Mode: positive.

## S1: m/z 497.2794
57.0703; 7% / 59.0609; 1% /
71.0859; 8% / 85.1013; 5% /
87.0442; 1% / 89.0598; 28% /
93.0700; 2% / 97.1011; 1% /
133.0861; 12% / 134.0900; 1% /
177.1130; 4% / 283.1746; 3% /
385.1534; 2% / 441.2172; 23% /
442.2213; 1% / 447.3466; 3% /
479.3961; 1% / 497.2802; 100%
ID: Ion formula C28H43NaO4P+; adduct and structure open. Another ion of the same compound would help confirm this. Retention time: 326 s.

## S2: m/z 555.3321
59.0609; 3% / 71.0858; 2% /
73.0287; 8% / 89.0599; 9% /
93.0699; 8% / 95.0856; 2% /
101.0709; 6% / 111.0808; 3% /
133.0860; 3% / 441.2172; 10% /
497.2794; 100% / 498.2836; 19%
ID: Best ion formula, uncertain: C31H48NaO7+. This scan alone may not settle the call. Some main peaks are unassigned, so the spectrum may be mixed. Retention time: 327 s.

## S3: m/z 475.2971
57.0704; 20% [C4H9+] / 251.0468; 81% [C12H12O4P+] /
252.0502; 5% / 307.1090; 74% [C16H20O4P+] /
308.1122; 5% / 363.1725; 100% [C20H28O4P+] /
364.1758; 9% / 419.2349; 16% [C24H36O4P+ loss of C4H8]
ID: C28H44O4P+; most likely C28H43O4P as [M+H]+. No structure assigned. Retention time: 328 s.
Chance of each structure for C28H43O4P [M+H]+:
bis(2,4-ditert-butylphenyl) hydrogen phosphate, CC(C)(C)c1ccc(OP(=O)(O)Oc2ccc(C(C)(C)C)cc2C(C)(C)C)c(C(C)(C)C)c1, p=0.30
bis(2,6-ditert-butylphenyl) hydrogen phosphate, CC(C)(C)c1cccc(C(C)(C)C)c1OP(=O)(O)Oc1c(C(C)(C)C)cccc1C(C)(C)C, p=0.07
CC(C)(C)CC(C)(C)c1ccc(OP(=O)(O)Oc2ccc(C(C)(C)CC(C)(C)C)cc2)cc1, p=0.04
bis(3,5-ditert-butylphenyl) hydrogen phosphate, CC(C)(C)c1cc(OP(=O)(O)Oc2cc(C(C)(C)C)cc(C(C)(C)C)c2)cc(C(C)(C)C)c1, p=0.03
not listed, p=0.56

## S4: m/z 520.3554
57.0705; 7% [C4H9+] / 91.0544; 4% /
93.0700; 35% [C7H9+] / 94.0733; 3% /
111.0806; 22% [C7H11O+] / 235.1698; 7% /
251.0466; 46% [C12H12O4P+] / 307.1089; 59% [C16H20O4P+] /
308.1121; 4% / 363.1724; 100% [C20H28O4P+] /
364.1760; 12% / 419.2352; 46% [C24H36O4P+] /
420.2393; 5% / 475.2974; 23% [C28H44O4P+ loss of C2H7N] /
492.4060; 9% / 493.4082; 3% /
520.3513; 5% [C30H51NO4P+ (precursor)]
ID: Tentatively bis(2,4-ditert-butylphenyl) ethyl phosphate, CCOP(=O)(Oc1ccc(C(C)(C)C)cc1C(C)(C)C)Oc1ccc(C(C)(C)C)cc1C(C)(C)C (C30H47O4P, [M+NH4]+). Retention time: 329 s.
Chance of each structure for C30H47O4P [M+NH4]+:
bis(2,4-ditert-butylphenyl) ethyl phosphate, CCOP(=O)(Oc1ccc(C(C)(C)C)cc1C(C)(C)C)Oc1ccc(C(C)(C)C)cc1C(C)(C)C, p=0.64
not listed, p=0.36

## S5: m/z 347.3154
57.0703; 50% [C4H9+] / 58.9787; 5% /
69.9711; 6% / 71.0861; 23% [C5H11+] /
85.1015; 24% [C6H13+] / 87.0072; 6% /
89.0599; 100% / 93.0699; 10% [C7H9+] /
111.0807; 7% [C7H11O+] / 133.0859; 12% /
151.0970; 38% [C6H15O4+] / 172.8650; 6% /
198.0468; 6%
ID: [M+H]+ of C20H42O4; a weak lead is 2-[2-(2-tetradecoxyethoxy)ethoxy]ethanol, CCCCCCCCCCCCCCOCCOCCOCCO or something close to it. Retention time: 329 s.
Chance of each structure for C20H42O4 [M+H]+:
2-[2-(2-tetradecoxyethoxy)ethoxy]ethanol, CCCCCCCCCCCCCCOCCOCCOCCO, p=0.70
not listed, p=0.30

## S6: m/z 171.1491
55.0549; 4% / 59.0609; 6% [C2H7N2+] /
60.0447; 3% / 69.0702; 4% [C5H9+] /
70.0657; 4% / 72.0447; 49% [C3H6NO+ loss of C6H13N] /
72.0812; 3% / 83.0857; 15% [C6H11+ loss of C3H8N2O] /
89.0711; 78% [C3H9N2O+ loss of C6H10] / 100.1121; 80% [C6H14N+ loss of C3H5NO] /
111.0555; 6% / 111.0803; 3% /
111.0918; 3% / 112.0756; 9% [C6H10NO+ loss of C3H9N] /
128.1435; 3% / 129.1019; 3% /
130.0612; 100% / 171.1495; 88% [C9H19N2O+ (precursor)]
ID: C9H19N2O+; most likely C9H18N2O as [M+H]+. No structure assigned. Retention time: 330 s.

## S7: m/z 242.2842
57.0705; 31% [C4H9+] / 58.0469; 3% /
71.0860; 22% [C5H11+] / 71.0894; 3% /
85.1013; 6% [C6H13+] / 184.8891; 53% /
231.9001; 4% / 242.2846; 100% [C16H36N+ (precursor)]
ID: Ion formula C16H36N+; adduct and structure open. Retention time: 331 s.

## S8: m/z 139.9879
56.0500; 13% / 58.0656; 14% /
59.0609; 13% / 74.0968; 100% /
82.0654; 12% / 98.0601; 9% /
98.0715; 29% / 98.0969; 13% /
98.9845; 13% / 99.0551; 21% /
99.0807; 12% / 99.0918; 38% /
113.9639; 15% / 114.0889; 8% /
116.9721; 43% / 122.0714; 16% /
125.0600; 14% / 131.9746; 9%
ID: Reads as inorganic or metal-containing ion. This scan alone may not settle the call. Retention time: 331 s.

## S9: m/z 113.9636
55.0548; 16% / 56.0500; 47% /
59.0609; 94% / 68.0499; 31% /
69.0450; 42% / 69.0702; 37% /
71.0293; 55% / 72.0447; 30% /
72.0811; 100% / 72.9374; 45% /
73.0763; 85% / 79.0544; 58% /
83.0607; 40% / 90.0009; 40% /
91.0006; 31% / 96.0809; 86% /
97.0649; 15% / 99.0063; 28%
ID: Formula: undetermined. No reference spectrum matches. Retention time: 332 s.

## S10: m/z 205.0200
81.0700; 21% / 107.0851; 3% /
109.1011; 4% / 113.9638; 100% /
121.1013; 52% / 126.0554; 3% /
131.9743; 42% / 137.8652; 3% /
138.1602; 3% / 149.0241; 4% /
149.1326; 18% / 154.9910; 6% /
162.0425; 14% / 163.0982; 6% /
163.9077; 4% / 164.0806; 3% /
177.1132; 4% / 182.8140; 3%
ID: Likely iron adduct ion: FeC4H13N4S+. Retention time: 332 s.

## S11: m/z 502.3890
57.0704; 20% [C4H9+] / 81.0701; 3% /
91.0543; 7% [C7H7+] / 93.0700; 56% [C7H9+] /
94.0732; 5% / 95.0856; 2% /
109.1012; 5% [C8H13+] / 111.0806; 28% [C7H11O+] /
123.1169; 5% [C9H15+] / 125.0959; 2% /
195.1381; 6% [C12H19O2+] / 247.1701; 2% /
353.2482; 35% / 354.2503; 3% /
439.3209; 100% [C29H43O3+ loss of C2H9NO] / 440.3247; 15% /
447.3488; 3%
ID: Best ion formula, uncertain: C31H52NO4+. Retention time: 333 s.

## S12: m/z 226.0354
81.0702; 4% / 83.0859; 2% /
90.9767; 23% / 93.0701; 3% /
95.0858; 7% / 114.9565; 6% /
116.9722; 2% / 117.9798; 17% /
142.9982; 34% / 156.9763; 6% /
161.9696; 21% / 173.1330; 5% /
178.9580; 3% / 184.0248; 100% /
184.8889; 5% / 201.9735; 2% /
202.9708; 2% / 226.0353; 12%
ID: Reads as inorganic or metal-containing ion. This scan alone may not settle the call. Retention time: 333 s.

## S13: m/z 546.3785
57.0704; 36% [C4H9+] / 59.0609; 5% /
78.8938; 2% / 81.0702; 3% /
91.0542; 3% / 93.0699; 21% [C7H9+] /
109.1014; 4% [C8H13+] / 111.0807; 18% [C7H11O+] /
247.1691; 5% [C16H23O2+] / 265.1806; 3% /
343.2646; 14% [C23H35O2+] / 357.2405; 3% /
385.2740; 100% [C25H37O3+] / 386.2772; 15% /
421.2823; 3% / 479.8012; 3%
ID: C32H52NO6+; most likely C32H48O6 as [M+NH4]+. No structure assigned. Likely class: Prenol lipids. Retention time: 334 s.

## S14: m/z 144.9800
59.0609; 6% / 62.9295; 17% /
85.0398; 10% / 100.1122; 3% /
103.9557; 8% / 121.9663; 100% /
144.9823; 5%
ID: Reads as inorganic or metal-containing ion. This scan alone may not settle the call. Retention time: 335 s.

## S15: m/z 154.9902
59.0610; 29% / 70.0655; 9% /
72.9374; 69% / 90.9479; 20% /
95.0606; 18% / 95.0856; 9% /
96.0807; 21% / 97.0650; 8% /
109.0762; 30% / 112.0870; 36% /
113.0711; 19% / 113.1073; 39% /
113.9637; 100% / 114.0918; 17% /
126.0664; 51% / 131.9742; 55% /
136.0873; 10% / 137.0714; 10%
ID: Likely iron adduct ion: FeC4H7N2O+. Retention time: 337 s.

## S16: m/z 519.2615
55.0184; 2% / 81.0700; 4% [C6H9+] /
83.0856; 2% [C6H11+] / 91.0542; 6% [C7H7+] /
93.0699; 49% [C7H9+] / 95.0489; 2% /
95.0854; 1% / 111.0806; 31% [C7H11O+] /
119.0854; 1% / 121.1011; 2% /
137.0959; 2% / 139.1124; 1% /
159.1170; 1% / 235.1682; 1% /
307.1097; 1% / 363.1725; 2% /
447.3492; 1% / 519.2612; 100% [C24H40N4NaO5S+ (precursor)]
ID: Best ion formula, uncertain: C24H40N4NaO5S+. Another ion of the same compound would help confirm this. Retention time: 337 s.

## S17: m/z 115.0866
55.0548; 4% / 56.0500; 31% [C3H6N+ loss of C2H5NO] /
57.0340; 4% [C3H5O+ loss of C2H6N2] / 59.0608; 40% [C2H7N2+ loss of C3H4O] /
60.0449; 6% [C2H6NO+ loss of C3H5N] / 67.0295; 7% [C3H3N2+ loss of C2H8O] /
69.0702; 5% / 70.0654; 19% [C4H8N+ loss of CH3NO] /
72.0811; 24% [C4H10N+ loss of HNCO] / 73.0400; 3% /
73.0763; 100% [C3H9N2+ loss of C2H2O] / 74.0604; 15% [C3H8NO+ loss of C2H3N] /
74.0966; 5% / 96.0811; 3% /
98.0965; 4% / 115.0867; 11% [C5H11N2O+ (precursor)]
ID: C5H11N2O+; most likely C5H10N2O as [M+H]+. No structure assigned. Retention time: 339 s.
Chance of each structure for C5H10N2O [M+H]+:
N-(1-aminopropylidene)acetamide, CCC(N)=NC(C)=O, p=0.06
N-ethanimidoyl-N-methylacetamide, CC(=N)N(C)C(C)=O, p=0.05
not listed, p=0.89

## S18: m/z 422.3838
57.0704; 29% [C4H9+] / 59.0497; 3% /
69.0704; 2% / 71.0860; 30% [C5H11+] /
73.0289; 10% [C3H5O2+] / 83.0858; 4% /
85.1014; 24% [C6H13+] / 89.0598; 100% /
93.0699; 2% / 97.1016; 3% /
107.0705; 3% / 133.0860; 43% /
151.0967; 4% / 177.1124; 9% /
195.1229; 68% [C8H19O5+] / 265.1580; 2% /
377.3286; 3% / 405.3579; 8% [C23H49O5+ loss of NH3]
ID: Likely 2-[2-[2-(2-pentadecoxyethoxy)ethoxy]ethoxy]ethanol, CCCCCCCCCCCCCCCOCCOCCOCCOCCO or a close isomer (C23H48O5, [M+NH4]+). Retention time: 340 s.
Chance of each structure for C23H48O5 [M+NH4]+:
2-[2-[2-(2-pentadecoxyethoxy)ethoxy]ethoxy]ethanol, CCCCCCCCCCCCCCCOCCOCCOCCOCCO, p=0.70
not listed, p=0.30

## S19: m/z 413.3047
57.0706; 9% [C4H9+] / 69.0702; 100% [C5H9+] /
72.9018; 6% / 80.9485; 8% /
81.0702; 7% [C6H9+] / 83.0859; 30% [C6H11+] /
87.0443; 6% [C4H7O2+] / 93.0703; 10% [C7H9+] /
95.0857; 12% [C7H11+] / 109.1016; 23% [C8H13+] /
271.1697; 44% [C18H23O2+] / 291.1948; 7% [C18H27O3+] /
325.2128; 8% / 395.2919; 76% /
413.3026; 31% [C27H41O3+ (precursor)]
ID: Best ion formula, uncertain: C27H41O3+. Retention time: 341 s.
Chance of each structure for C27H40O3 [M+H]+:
CC(C)C(C)C=CC(C)C1CCC2C34C=CC5(CC(O)CCC5C3=CCC12C)OO4, p=0.29
C=C(CCC(C)C1CC=C2C3=C(CCC21C)C1(C)CCC(O)CC1C(=O)O3)C(C)C, p=0.10
CC(C)C(C)C=CC(C)C1CCC2C1CCC1C23C=CC2(CC(=O)CCC12C)OO3 (in silico), p=0.04
CC(C)CC=CC(C)C1CCC2(O)C3=CC(=O)C4CC(=O)CCC4(C)C3CCC12C (in silico), p=0.03
not listed, p=0.54

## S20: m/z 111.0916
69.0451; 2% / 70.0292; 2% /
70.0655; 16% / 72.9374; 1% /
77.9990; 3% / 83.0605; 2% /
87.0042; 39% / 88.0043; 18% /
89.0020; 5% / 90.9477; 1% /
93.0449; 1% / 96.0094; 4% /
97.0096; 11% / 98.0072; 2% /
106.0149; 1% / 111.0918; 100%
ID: Best ion formula, uncertain: C6H11N2+. This spectrum alone may not be enough to confirm it. Retention time: 341 s.

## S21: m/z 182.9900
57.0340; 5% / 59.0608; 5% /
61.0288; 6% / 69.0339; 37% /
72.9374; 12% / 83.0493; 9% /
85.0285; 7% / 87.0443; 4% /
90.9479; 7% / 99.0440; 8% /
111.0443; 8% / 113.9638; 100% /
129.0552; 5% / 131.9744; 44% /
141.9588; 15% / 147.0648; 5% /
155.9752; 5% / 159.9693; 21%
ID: Reads as inorganic or metal-containing ion. This scan alone may not settle the call. Retention time: 342 s.

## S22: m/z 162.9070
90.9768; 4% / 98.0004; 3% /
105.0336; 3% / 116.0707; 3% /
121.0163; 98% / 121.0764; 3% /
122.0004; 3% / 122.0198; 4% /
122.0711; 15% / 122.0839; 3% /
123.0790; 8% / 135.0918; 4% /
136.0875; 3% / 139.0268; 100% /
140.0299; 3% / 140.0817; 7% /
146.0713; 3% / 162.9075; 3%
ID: Formula: undetermined. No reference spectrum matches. Retention time: 344 s.

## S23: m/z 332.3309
54.8984; 3% / 58.0657; 15% [C3H8N+] /
91.0543; 43% [C7H7+] / 97.9762; 3% /
237.1284; 4% / 240.2686; 23% [C16H34N+ loss of C7H8] /
314.0830; 4% / 332.3312; 100% [C23H42N+ (precursor)]
ID: Likely Benzyl-dimethyl-tetradecylammonium, CCCCCCCCCCCCCC[N+](C)(C)Cc1ccccc1 or a close isomer (C23H42N, [M]+). Retention time: 344 s.
Chance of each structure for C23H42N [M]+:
Benzyl-dimethyl-tetradecylammonium, CCCCCCCCCCCCCC[N+](C)(C)Cc1ccccc1, p=0.85
not listed, p=0.15

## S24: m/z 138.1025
56.0500; 6% [C3H6N+ loss of C4H6N2] / 57.0452; 2% [C2H5N2+ loss of C5H7N] /
72.9373; 2% / 80.9480; 2% /
96.0808; 3% [C6H10N+ loss of CH2N2] / 97.0762; 7% [C5H9N2+ loss of C2H3N] /
98.0604; 3% / 98.0963; 2% [C6H12N+ loss of CN2] /
109.0762; 2% [C6H9N2+ loss of CH3N] / 110.0712; 3% [C5H8N3+ loss of C2H4] /
111.0554; 10% / 111.0916; 2% [C6H11N2+ loss of HCN] /
113.9635; 4% / 121.0396; 4% /
121.0762; 5% [C7H9N2+ loss of NH3] / 122.0000; 2% /
131.9742; 2% / 138.1025; 100% [C7H12N3+ (precursor)]
ID: Best ion formula, uncertain: C7H12N3+. Retention time: 346 s.

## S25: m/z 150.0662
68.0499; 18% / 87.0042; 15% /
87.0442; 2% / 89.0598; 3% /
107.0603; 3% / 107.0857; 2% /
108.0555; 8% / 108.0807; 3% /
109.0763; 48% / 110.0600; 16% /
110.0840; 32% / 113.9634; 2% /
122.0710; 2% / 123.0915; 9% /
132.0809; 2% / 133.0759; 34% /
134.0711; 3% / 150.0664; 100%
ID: Best ion formula, uncertain: C7H8N3O+. Retention time: 346 s.

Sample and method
Source given for the study: environmental samples
MS platform: Q Exactive
Preparation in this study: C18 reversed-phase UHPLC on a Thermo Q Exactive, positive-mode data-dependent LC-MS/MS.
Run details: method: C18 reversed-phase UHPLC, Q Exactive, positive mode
Study: EMP 500 Metabolomics
Keywords: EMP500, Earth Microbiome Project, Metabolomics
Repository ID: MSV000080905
